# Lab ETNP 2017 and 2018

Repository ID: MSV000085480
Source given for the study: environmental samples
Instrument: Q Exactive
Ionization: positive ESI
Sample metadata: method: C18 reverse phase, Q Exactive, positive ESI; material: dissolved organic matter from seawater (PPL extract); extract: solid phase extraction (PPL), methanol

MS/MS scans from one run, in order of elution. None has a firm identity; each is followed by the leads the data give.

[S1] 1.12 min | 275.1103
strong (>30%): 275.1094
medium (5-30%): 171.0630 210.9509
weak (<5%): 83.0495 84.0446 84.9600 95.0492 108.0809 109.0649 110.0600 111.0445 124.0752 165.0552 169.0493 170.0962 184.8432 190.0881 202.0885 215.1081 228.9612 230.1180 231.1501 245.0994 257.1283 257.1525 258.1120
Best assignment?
Composition C10H20NaO7+; not identified further. This scan alone may not settle the call.

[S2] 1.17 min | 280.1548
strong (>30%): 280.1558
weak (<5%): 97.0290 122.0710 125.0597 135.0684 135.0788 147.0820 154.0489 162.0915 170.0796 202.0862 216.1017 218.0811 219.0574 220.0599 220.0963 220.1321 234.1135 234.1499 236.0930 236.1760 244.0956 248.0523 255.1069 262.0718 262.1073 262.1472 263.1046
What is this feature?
Composition C15H22NO4+; not identified further. This scan alone may not settle the call.

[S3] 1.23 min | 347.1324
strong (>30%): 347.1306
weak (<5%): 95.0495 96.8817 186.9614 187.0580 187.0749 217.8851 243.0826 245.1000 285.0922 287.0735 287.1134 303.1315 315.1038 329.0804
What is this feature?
Tentative composition C13H24NaO9+. This scan alone may not settle the call.

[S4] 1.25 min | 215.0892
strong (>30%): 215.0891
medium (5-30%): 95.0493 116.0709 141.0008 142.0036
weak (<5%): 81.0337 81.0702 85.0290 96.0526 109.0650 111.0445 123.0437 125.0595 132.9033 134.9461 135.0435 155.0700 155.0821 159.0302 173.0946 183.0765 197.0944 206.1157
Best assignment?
Tentative composition C8H16NaO5+. This scan alone may not settle the call.

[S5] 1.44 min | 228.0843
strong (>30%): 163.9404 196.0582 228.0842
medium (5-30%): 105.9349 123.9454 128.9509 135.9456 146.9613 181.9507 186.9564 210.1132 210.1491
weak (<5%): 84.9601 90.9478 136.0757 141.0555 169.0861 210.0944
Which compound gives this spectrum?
Tentative composition C8H15NNaO5+.
Fragment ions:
  228.0842 precursor
  196.0582 C7H11NNaO4+ (loss of CH4O)

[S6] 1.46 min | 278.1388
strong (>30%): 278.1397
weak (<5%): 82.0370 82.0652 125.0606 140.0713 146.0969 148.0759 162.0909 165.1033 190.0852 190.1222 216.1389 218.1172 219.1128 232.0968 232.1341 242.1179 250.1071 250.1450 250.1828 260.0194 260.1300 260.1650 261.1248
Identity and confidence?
Tentative composition C15H20NO4+.
Fragment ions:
  278.1397 precursor
  250.1071 C13H16NO4+ (loss of C2H4)
  242.1179 C15H16NO2+ (loss of 2 H2O)
  232.1341 C14H18NO2+ (loss of CH2O2)
  232.0968 C13H14NO3+ (loss of C2H6O)
  218.1172 C13H16NO2+ (loss of C2H4O2)
  216.1389 C14H18NO+ (loss of CH2O3)
  190.1222 C12H16NO+ (loss of C3H4O3)
  162.0909 C10H12NO+
  148.0759 C9H10NO+
  146.0969 C10H12N+
  140.0713 C7H10NO2+
  125.0606 C7H9O2+
  82.0652 C5H8N+

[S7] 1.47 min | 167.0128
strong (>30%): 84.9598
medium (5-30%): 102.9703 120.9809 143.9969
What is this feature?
Reads as inorganic or metal-containing ion.

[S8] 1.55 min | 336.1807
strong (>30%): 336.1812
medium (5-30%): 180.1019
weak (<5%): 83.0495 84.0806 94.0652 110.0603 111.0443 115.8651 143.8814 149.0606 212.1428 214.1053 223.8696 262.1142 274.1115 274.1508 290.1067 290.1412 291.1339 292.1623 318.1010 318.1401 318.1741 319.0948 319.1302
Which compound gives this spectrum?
Tentative composition C18H26NO5+. This scan alone may not settle the call.
